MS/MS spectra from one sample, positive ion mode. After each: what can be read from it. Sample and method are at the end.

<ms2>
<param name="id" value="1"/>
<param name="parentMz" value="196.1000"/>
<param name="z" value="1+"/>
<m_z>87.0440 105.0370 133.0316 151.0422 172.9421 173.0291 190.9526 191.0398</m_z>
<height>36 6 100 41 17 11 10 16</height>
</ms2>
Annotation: Tentative composition C7H18NO3S+. Eluted at 0.4 min.
Peak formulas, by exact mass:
  87.0440 = C4H7O2+ (loss of C3H11NOS)
  105.0370 = C4H9OS+ (loss of C3H9NO2)
  133.0316 = C5H9O2S+ (loss of C2H9NO)
  151.0422 = C5H11O3S+ (loss of C2H7N)

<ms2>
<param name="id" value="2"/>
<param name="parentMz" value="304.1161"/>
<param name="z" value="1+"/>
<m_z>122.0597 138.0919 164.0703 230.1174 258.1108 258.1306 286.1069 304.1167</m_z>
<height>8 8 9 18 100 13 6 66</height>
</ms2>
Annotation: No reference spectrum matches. Formula: undetermined. Neutral losses: CH2O2 to 258.1108. Low-mass fragments fit 122.0597 C7H8NO+. Eluted at 3.0 min.

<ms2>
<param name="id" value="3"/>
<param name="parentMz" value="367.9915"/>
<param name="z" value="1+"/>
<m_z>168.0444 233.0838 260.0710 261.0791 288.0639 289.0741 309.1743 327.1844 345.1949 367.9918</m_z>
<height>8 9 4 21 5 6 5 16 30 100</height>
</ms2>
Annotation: Tentative composition C18H11BrNO3+. Eluted at 4.1 min.

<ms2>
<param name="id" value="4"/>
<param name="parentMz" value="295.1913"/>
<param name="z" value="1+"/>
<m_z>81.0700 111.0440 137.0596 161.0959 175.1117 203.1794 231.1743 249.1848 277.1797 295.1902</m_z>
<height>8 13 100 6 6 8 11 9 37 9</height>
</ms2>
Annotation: Ion C17H27O4+, likely [M+H]+ of C17H26O4; structure open. Eluted at 4.6 min.
Peak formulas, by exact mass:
  81.0700 = C6H9+
  111.0440 = C6H7O2+ (loss of C11H20O2)
  137.0596 = C8H9O2+ (loss of C9H18O2)
  161.0959 = C11H13O+ (loss of C6H14O3)
  175.1117 = C12H15O+ (loss of C5H12O3)
  203.1794 = C15H23+ (loss of C2H4O4)
  231.1743 = C16H23O+ (loss of CH2O2 + H2O)
  249.1848 = C16H25O2+ (loss of CH2O2)
  277.1797 = C17H25O3+ (loss of H2O)
  295.1902 = C17H27O4+ precursor

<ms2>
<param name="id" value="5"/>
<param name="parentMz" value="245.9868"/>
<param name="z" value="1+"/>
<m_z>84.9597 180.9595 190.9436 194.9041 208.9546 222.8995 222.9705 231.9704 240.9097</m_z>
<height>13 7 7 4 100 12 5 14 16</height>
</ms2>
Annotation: Reads as inorganic or metal-containing ion. Eluted at 0.3 min.

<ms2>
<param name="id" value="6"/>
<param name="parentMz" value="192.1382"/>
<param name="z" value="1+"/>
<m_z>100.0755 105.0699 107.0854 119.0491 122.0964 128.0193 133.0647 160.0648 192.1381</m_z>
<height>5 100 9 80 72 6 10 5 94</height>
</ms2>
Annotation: Ion C12H18NO+, likely [M+H]+ of C12H17NO; structure open. This scan alone may not settle the call. Eluted at 3.4 min.
Peak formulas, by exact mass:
  100.0755 = C5H10NO+ (loss of C7H8)
  105.0699 = C8H9+ (loss of C4H9NO)
  107.0854 = C8H11+ (loss of C4H7NO)
  119.0491 = C8H7O+ (loss of C4H11N)
  122.0964 = C8H12N+ (loss of C4H6O)
  133.0647 = C9H9O+ (loss of C3H9N)
  192.1381 = C12H18NO+ precursor
Ranked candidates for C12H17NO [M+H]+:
  N-Phenethylisobutyramide, CC(C)C(=O)NCCc1ccccc1 0.15
  C4 0 N-Acyl 2-phenylethylamine, CCCC(=O)NCCc1ccccc1 0.06
  other 0.79

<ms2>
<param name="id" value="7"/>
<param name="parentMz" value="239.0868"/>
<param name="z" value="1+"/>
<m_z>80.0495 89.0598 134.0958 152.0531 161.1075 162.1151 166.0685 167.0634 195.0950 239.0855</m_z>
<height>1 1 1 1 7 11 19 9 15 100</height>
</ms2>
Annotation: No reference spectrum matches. Formula: undetermined. Low-mass fragments fit 161.1075 C10H13N2+, 80.0495 C5H6N+. Eluted at 2.6 min.

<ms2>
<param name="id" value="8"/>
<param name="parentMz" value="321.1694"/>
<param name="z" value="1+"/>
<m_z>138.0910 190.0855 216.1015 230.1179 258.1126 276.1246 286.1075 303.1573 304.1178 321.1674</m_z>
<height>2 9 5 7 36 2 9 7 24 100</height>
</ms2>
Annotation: Reads as metal adduct ion. Eluted at 3.1 min.

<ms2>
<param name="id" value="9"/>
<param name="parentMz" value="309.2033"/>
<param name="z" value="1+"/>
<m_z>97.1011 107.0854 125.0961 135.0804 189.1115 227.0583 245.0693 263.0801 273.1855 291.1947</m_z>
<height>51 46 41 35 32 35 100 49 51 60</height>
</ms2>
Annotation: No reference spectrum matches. Formula: undetermined. Low-mass fragments fit 125.0961 C8H13O+, 107.0854 C8H11+, 97.1011 C7H13+. Eluted at 2.9 min.

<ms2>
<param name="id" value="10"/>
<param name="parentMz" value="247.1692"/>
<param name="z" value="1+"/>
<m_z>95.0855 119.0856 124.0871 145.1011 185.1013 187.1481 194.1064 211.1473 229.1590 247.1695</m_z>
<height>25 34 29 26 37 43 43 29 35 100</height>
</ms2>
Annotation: Composition C16H23O2+; not identified further. Eluted at 3.6 min.
Peak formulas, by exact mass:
  95.0855 = C7H11+ (loss of C9H12O2)
  119.0856 = C9H11+ (loss of C7H12O2)
  145.1011 = C11H13+ (loss of C5H10O2)
  187.1481 = C14H19+ (loss of C2H4O2)
  211.1473 = C16H19+ (loss of 2 H2O)
  229.1590 = C16H21O+ (loss of H2O)
  247.1695 = C16H23O2+ precursor

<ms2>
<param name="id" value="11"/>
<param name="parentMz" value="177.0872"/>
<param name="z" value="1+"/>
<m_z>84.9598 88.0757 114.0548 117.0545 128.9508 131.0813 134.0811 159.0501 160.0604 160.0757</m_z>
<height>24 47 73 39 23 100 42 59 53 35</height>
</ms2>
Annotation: Tentative composition C6H13N2O4+. Eluted at 0.4 min.
Peak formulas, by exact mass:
  88.0757 = C4H10NO+ (loss of C2H3NO3)
  114.0548 = C5H8NO2+ (loss of CH5NO2)
  117.0545 = C5H9O3+ (loss of CH4N2O)
  131.0813 = C5H11N2O2+ (loss of CH2O2)
  134.0811 = C5H12NO3+ (loss of HNCO)
  160.0604 = C6H10NO4+ (loss of NH3)

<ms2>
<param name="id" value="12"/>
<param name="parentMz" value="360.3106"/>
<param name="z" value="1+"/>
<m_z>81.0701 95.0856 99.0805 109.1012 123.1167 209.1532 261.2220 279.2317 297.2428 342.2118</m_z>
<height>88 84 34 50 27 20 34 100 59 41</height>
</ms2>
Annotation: Ion C20H42NO4+, likely [M+NH4]+ of C20H38O4; structure open. Eluted at 4.1 min.
Peak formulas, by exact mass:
  81.0701 = C6H9+
  95.0856 = C7H11+
  99.0805 = C6H11O+
  109.1012 = C8H13+
  123.1167 = C9H15+
  261.2220 = C18H29O+ (loss of C2H13NO3)
  279.2317 = C18H31O2+ (loss of C2H11NO2)
  297.2428 = C18H33O3+ (loss of C2H9NO)

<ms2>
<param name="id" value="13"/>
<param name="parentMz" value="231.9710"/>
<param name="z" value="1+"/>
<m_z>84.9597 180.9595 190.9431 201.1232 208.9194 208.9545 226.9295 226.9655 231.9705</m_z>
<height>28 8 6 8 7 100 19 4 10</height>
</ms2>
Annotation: Reads as inorganic or metal-containing ion. Eluted at 0.4 min.

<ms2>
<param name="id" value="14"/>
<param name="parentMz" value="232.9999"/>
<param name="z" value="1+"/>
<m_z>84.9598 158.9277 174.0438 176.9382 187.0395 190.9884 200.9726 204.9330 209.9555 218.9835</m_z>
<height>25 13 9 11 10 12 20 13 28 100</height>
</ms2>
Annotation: Reads as inorganic or metal-containing ion. Eluted at 0.3 min.

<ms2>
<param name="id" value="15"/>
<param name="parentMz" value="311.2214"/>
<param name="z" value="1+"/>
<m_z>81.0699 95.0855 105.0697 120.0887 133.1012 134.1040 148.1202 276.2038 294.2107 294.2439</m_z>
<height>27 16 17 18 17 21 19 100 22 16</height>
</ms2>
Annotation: Tentative composition C18H31O4+. Some main peaks are unassigned, so the spectrum may be mixed. Eluted at 3.5 min.

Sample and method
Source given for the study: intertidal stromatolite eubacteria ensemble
Mass spectrometer: Q Exactive
Preparation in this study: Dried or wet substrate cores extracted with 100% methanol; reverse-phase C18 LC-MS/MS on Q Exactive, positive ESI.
Core depth: top
Extract: methanol (100%)
Material: stromatolite substrate core
Method: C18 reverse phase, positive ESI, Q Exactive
Setting: Middle of pool
Time: day 2
Dataset: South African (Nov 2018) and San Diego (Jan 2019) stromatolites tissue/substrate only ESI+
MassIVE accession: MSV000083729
